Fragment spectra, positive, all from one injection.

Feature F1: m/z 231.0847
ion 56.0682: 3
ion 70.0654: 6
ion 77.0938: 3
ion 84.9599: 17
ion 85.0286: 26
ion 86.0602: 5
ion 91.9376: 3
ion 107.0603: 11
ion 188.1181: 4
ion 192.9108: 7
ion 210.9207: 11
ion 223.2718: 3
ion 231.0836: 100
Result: Likely inorganic or metal-containing ion. A better scan would help confirm this. Retention 0.6 min.

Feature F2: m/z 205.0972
ion 78.9143: 5
ion 84.9599: 9
ion 126.0555: 5 <C6H8NO2+ (loss of C5H5N)>
ion 135.0443: 5 <C8H7O2+ (loss of C3H6N2)>
ion 159.0918: 8 <C10H11N2+ (loss of CH2O2)>
ion 161.0236: 6
ion 165.8913: 6
ion 177.0544: 8
ion 187.0865: 37 <C11H11N2O+ (loss of H2O)>
ion 188.0703: 6 <C11H10NO2+ (loss of NH3)>
ion 205.0974: 100 <precursor>
Result: C11H13N2O2+; most likely C11H12N2O2 as [M+H]+. No structure assigned. Retention 0.8 min.

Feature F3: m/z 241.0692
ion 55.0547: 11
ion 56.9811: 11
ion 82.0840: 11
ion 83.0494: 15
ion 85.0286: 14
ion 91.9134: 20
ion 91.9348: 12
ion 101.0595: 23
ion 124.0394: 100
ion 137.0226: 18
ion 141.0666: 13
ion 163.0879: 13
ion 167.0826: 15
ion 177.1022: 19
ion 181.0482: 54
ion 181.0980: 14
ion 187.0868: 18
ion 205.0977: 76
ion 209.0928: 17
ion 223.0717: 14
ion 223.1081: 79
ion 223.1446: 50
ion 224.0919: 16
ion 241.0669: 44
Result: Tentative composition C9H14NaO6+. A better scan would help confirm this. Retention 0.7 min.

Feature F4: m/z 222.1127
ion 119.0731: 6
ion 120.0812: 12 <C8H10N+>
ion 158.0966: 24 <C11H12N+ (loss of CH2O2 + H2O)>
ion 176.1072: 100 <C11H14NO+ (loss of CH2O2)>
ion 177.0542: 2
ion 191.0817: 7
ion 198.9692: 2
ion 203.0813: 5
ion 204.0665: 5
ion 205.0975: 3
ion 222.1131: 9 <precursor>
Result: Tentatively 2-(2-oxopropylamino)-3-phenylpropanoic acid, CC(=O)CNC(Cc1ccccc1)C(=O)O (C12H15NO3, [M+H]+). Retention 0.7 min.
Chance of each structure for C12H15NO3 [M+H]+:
- 2-(2-oxopropylamino)-3-phenylpropanoic acid, CC(=O)CNC(Cc1ccccc1)C(=O)O: 0.53
- none of these: 0.47

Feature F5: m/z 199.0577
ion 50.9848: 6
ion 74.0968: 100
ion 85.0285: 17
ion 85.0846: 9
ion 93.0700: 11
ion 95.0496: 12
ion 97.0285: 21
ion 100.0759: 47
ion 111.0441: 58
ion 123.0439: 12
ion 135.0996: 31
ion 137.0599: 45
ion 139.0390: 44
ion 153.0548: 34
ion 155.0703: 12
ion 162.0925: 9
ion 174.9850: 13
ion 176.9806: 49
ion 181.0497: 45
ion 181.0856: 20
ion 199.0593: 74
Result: Small ions: 85.0285 C4H5O2+. Retention 0.9 min.

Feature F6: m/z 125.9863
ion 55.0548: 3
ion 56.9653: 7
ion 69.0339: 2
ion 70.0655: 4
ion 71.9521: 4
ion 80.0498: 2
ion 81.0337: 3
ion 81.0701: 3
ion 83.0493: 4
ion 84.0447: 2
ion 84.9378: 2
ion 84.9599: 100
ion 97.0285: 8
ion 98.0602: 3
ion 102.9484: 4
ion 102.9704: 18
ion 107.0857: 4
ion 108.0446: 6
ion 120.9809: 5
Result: Probably not a sample metabolite as such: calcium adduct ion, CaC3H4NO2+. Retention 0.8 min.

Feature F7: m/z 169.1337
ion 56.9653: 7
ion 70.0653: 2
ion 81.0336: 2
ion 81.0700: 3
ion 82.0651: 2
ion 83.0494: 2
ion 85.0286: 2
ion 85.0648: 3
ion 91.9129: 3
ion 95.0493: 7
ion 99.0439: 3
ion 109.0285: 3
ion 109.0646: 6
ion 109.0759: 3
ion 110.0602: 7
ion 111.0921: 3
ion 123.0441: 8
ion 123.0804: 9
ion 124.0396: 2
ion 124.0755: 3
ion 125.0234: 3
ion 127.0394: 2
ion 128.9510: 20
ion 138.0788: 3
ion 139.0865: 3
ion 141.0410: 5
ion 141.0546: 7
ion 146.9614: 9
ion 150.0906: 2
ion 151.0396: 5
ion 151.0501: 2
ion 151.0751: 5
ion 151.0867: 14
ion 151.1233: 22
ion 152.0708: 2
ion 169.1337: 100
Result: The ion is C9H17N2O+. Retention 0.7 min.

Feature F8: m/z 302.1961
ion 62.0605: 5 <C2H8NO+>
ion 70.0655: 5 <C4H8N+>
ion 81.0702: 6 <C6H9+>
ion 102.0915: 100 <C5H12NO+>
ion 123.1169: 26 <C9H15+>
ion 302.1962: 49 <precursor>
Result: Tentatively CC1(C)CC(OC(=O)CCC(=O)O)CC(C)(C)N1CCO (C15H27NO5, [M+H]+). Retention 0.6 min.
Chance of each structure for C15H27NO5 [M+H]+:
- CC1(C)CC(OC(=O)CCC(=O)O)CC(C)(C)N1CCO: 0.66
- CC1(C)CC(O)CC(C)(C)N1CCOC(=O)CCC(=O)O: 0.05
- CCON1C(C)(C)CC(OC(=O)CCC(=O)O)CC1(C)C: 0.04
- CC(O)N1C(C)(C)CC(OC(=O)CCC(=O)O)CC1(C)C: 0.03
- none of these: 0.22

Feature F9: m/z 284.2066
ion 70.0656: 5
ion 89.0598: 83 <C4H9O2+>
ion 133.0860: 68 <C6H13O3+>
ion 215.7671: 5
ion 239.1491: 100 <C10H23O6+ (loss of C2H7N)>
ion 240.1522: 5
Result: Tentatively 3,6,9,12,15-Pentaoxaheptadecan-1-ol, CCOCCOCCOCCOCCOCCO (C12H26O6, [M+NH4]+). Retention 0.8 min.
Chance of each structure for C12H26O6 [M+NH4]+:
- 3,6,9,12,15-Pentaoxaheptadecan-1-ol, CCOCCOCCOCCOCCOCCO: 0.54
- none of these: 0.46

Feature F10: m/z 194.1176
ion 58.0657: 18 <C3H8N+>
ion 70.0655: 11 <C4H8N+>
ion 84.9599: 2
ion 89.0597: 2
ion 98.0600: 5 <C5H8NO+ (loss of C6H8O)>
ion 107.0490: 4 <C7H7O+ (loss of C4H9NO)>
ion 134.0598: 2
ion 135.0441: 67 <C8H7O2+ (loss of C3H9N)>
ion 136.0479: 2
ion 148.0760: 2
ion 149.0600: 2
ion 151.0393: 1
ion 166.0862: 2
ion 167.0341: 2
ion 170.9138: 4
ion 175.0863: 4
ion 176.0707: 3
ion 177.1027: 4
ion 188.9250: 4
ion 194.1177: 100 <precursor>
Result: Tentatively (4-carboxyphenyl)methyl-trimethylazanium, C[N+](C)(C)Cc1ccc(C(=O)O)cc1 (C11H16NO2, [M]+). Retention 0.8 min.
Chance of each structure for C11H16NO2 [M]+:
- (4-carboxyphenyl)methyl-trimethylazanium, C[N+](C)(C)Cc1ccc(C(=O)O)cc1: 0.54
- (3-carboxyphenyl)methyl-trimethylazanium, C[N+](C)(C)Cc1cccc(C(=O)O)c1: 0.06
- none of these: 0.40

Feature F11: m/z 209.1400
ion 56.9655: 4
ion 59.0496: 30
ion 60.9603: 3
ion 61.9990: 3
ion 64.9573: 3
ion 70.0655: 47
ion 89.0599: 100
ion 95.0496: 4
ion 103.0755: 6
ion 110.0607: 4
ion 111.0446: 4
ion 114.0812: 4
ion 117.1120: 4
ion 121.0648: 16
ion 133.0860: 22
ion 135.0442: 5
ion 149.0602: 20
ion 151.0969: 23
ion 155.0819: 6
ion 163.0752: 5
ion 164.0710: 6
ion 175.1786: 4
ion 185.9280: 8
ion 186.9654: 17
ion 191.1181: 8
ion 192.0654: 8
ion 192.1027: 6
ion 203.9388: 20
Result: Small ions: 103.0755 C5H11O2+, 89.0599 C4H9O2+, 70.0655 C4H8N+, 59.0496 C3H7O+. Possible markers: 89.0599 (polyethylene glycol unit), 70.0655 (proline immonium). Retention 0.9 min.

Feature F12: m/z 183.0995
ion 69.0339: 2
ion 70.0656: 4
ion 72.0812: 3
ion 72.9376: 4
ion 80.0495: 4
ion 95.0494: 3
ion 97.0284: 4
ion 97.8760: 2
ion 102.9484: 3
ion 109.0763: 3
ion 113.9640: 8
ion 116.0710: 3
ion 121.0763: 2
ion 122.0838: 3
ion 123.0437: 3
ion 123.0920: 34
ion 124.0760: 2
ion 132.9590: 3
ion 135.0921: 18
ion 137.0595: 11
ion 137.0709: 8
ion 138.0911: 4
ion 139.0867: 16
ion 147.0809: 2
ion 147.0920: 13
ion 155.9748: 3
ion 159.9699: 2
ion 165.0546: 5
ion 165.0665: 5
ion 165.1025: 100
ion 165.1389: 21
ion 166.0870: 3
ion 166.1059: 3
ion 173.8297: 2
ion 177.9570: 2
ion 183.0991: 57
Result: Likely inorganic or metal-containing ion. A better scan would help confirm this. Retention 0.8 min.

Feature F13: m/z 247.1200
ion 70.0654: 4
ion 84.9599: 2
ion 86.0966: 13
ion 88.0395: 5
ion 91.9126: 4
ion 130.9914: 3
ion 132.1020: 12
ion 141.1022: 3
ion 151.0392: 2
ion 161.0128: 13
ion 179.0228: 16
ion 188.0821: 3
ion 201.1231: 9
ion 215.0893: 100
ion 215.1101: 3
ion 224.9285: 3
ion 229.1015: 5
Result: Small ions: 88.0395 C3H6NO2+, 86.0966 C5H12N+. Retention 0.6 min.

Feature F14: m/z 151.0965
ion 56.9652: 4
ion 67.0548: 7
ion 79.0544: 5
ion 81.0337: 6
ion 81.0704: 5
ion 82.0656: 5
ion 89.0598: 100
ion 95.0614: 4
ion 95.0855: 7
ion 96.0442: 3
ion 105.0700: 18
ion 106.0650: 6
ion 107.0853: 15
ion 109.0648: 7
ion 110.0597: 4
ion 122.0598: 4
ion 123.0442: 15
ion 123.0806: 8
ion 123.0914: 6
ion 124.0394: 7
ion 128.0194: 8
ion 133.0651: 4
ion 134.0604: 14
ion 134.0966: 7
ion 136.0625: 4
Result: Small ions: 123.0914 C7H11N2+, 106.0650 C7H8N+, 89.0598 C4H9O2+, 82.0656 C5H8N+. Possible markers: 89.0598 (polyethylene glycol unit). Candidate ion formulas, none certain: C6H15O4+ (score 0.20, explains 31%). Retention 0.9 min.

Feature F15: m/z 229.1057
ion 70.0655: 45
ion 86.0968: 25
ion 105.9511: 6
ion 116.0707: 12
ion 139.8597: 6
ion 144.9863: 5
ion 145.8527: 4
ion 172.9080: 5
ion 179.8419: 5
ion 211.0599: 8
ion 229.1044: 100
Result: Small ions: 86.0968 C5H12N+, 70.0655 C4H8N+. Possible markers: 86.0968 (leucine or isoleucine immonium), 70.0655 (proline immonium). Retention 0.7 min.

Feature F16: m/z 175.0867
ion 56.9654: 12
ion 60.0563: 9
ion 70.0655: 46 <C4H8N+>
ion 88.0215: 7
ion 105.0702: 6 <C8H9+ (loss of C2H2N2O)>
ion 107.0335: 5
ion 108.0444: 8 <C6H6NO+ (loss of C4H5N)>
ion 132.0810: 8 <C9H10N+ (loss of HNCO)>
ion 138.0546: 7
ion 147.0439: 6
ion 147.0802: 6
ion 175.0865: 100 <precursor>
Result: C10H11N2O+; most likely C10H10N2O as [M+H]+. No structure assigned. Retention 0.8 min.
Chance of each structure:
- Azetidomonamide B, CC=CC(=O)NC1=CC(=O)C2CCN12 as [M+H-H2O]+: 0.12
- CC(C)C1=c2ocnc2=CN=C=C1 as [M+H]+: 0.04
- none of these: 0.84

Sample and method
Sample origin: Homo sapiens
Mass spectrometer: Q Exactive
Run details: material: saliva; time: 19:00 h; extract: 80% methanol
Title: SEED - Saliva Dataset
